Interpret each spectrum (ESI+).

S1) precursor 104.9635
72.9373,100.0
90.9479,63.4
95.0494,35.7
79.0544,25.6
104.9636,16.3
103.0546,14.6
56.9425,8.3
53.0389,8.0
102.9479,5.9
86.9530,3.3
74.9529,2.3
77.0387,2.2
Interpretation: Probably not a sample metabolite as such: iron adduct ion, FeCH5O2+. Estimated probability 0.97. Eluted at 386 s.

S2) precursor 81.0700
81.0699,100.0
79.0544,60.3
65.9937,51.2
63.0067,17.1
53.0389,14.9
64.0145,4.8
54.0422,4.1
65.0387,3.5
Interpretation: Ion formula C6H9+; adduct and structure open. Possibly formed in the source. Eluted at 387 s.

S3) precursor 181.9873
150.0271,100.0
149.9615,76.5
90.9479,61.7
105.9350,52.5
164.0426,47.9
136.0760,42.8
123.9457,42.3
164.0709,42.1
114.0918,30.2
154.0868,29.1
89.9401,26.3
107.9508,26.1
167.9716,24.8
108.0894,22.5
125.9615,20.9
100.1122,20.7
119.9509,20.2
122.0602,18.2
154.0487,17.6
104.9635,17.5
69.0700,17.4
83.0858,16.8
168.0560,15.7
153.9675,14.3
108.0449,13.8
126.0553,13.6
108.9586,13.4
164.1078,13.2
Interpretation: Reads as inorganic or metal-containing ion. Estimated probability 0.80. Eluted at 388 s.

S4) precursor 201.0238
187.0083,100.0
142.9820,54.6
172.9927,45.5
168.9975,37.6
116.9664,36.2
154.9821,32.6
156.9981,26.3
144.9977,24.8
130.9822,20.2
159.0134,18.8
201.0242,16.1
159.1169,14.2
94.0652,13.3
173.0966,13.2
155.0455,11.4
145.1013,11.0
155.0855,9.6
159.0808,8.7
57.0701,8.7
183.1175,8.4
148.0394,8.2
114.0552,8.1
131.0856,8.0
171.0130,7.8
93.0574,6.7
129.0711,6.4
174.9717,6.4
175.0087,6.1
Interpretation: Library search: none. No confident formula. Neutral losses: C2H4 to 172.9927, CH4O to 168.9975, C2H2O to 159.0134, C2H6O to 154.9821. Eluted at 388 s.

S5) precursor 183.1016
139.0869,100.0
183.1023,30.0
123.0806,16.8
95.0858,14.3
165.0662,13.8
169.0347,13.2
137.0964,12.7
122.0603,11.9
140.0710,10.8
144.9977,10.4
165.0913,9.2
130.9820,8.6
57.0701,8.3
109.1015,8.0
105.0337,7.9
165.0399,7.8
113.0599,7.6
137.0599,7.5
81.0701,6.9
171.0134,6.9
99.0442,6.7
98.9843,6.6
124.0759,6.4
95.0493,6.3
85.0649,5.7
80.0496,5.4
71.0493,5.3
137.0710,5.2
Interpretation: Likely formula C10H14O3 ([M+H]+, ion C10H15O3+). Eluted at 389 s.

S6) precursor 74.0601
74.0602,100.0 (precursor)
56.0498,61.5 (C3H6N+)
57.0702,12.0
57.0338,4.8 (C3H5O+)
Interpretation: Likely formula C3H7NO ([M+H]+, ion C3H8NO+). Estimated probability 0.92. Eluted at 390 s.
Ranked candidates for C3H7NO [M+H]+: Aminoacetone, CC(=O)CN (0.51); none of these (0.49)

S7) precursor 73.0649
55.0546,100.0 (C4H7+)
73.0650,63.4 (precursor)
53.0389,3.6
58.0416,3.5
53.0025,2.5
Interpretation: Likely formula C4H8O ([M+H]+, ion C4H9O+). Class: Organooxygen compounds. Estimated probability 0.95. Eluted at 390 s.
Ranked candidates for C4H8O [M+H]+: Butanone, CCC(C)=O (0.47); 2-methylpropanal, CC(C)C=O (0.11); none of these (0.42)

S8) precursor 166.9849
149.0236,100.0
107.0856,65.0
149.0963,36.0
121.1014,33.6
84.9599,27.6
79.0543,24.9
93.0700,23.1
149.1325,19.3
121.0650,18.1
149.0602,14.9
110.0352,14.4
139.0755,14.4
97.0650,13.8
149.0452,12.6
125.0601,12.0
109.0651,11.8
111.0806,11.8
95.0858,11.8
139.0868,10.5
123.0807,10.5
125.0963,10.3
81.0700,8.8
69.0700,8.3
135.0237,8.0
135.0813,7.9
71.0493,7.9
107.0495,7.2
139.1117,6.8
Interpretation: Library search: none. No confident formula. Eluted at 390 s.

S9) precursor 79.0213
79.0213,100.0 (precursor)
63.9979,64.2
61.0109,21.1 (C2H5S+)
62.0187,5.3
62.9902,2.3
Interpretation: [M+H]+ of C2H6OS: Dimethyl sulfoxide, C[S+](C)[O-]. Estimated probability 0.90. Eluted at 392 s.
Ranked candidates for C2H6OS [M+H]+: Dimethyl sulfoxide, C[S+](C)[O-] (0.90); none of these (0.10)

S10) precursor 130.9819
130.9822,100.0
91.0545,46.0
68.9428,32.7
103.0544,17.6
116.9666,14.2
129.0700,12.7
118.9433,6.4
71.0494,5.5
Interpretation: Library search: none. No confident formula. Eluted at 392 s.

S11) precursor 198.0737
85.0650,100.0 (C5H9O+)
180.0637,26.0
181.0670,21.3
67.0544,19.1 (C5H7+)
198.0767,18.1 (precursor)
140.0733,16.0
57.0702,10.9 (C4H9+)
152.0705,9.3 (C8H10NO2+)
163.1486,4.5
180.1024,4.4
138.0552,4.3 (C7H8NO2+)
156.0657,4.1 (C7H10NO3+)
97.1014,3.5
83.0856,3.3
181.1590,3.1
184.0077,2.9
179.9942,2.8
86.0603,2.6
91.1024,2.2
92.9745,2.2
116.1070,2.1
55.9348,2.0
Interpretation: Ion formula probably C9H12NO4+. Estimated probability 0.88. Eluted at 393 s.

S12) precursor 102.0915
102.0916,100.0 (precursor)
74.0238,52.3
74.0602,32.5 (C3H8NO+)
58.0654,25.4 (C3H8N+)
74.0966,20.1 (C4H12N+)
84.0446,12.8
56.0498,12.0 (C3H6N+)
85.0285,5.0
72.0809,3.3 (C4H10N+)
57.0702,2.9 (C4H9+)
60.0446,1.9
Interpretation: Ion formula C5H12NO+; adduct and structure open. Estimated probability 1.00. Eluted at 394 s.

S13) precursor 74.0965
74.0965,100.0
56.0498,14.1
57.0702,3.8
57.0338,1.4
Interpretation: Ion formula probably C4H12N+. Eluted at 394 s.

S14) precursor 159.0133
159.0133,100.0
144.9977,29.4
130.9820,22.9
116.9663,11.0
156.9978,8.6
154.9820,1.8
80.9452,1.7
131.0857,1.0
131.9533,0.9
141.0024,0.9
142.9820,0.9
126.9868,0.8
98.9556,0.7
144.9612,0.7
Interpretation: Reads as inorganic or metal-containing ion. This scan alone may not settle the call. Estimated probability 0.78. Eluted at 396 s.

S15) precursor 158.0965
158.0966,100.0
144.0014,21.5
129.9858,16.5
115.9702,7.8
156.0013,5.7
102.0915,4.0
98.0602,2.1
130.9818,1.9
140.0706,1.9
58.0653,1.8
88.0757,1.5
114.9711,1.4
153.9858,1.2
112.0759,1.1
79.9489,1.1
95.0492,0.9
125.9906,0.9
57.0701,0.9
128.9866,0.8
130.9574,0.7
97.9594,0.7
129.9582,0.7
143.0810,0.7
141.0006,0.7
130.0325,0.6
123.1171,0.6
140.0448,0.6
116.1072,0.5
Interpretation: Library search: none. No confident formula. Eluted at 398 s.

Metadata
MS platform: Q Exactive HF
Run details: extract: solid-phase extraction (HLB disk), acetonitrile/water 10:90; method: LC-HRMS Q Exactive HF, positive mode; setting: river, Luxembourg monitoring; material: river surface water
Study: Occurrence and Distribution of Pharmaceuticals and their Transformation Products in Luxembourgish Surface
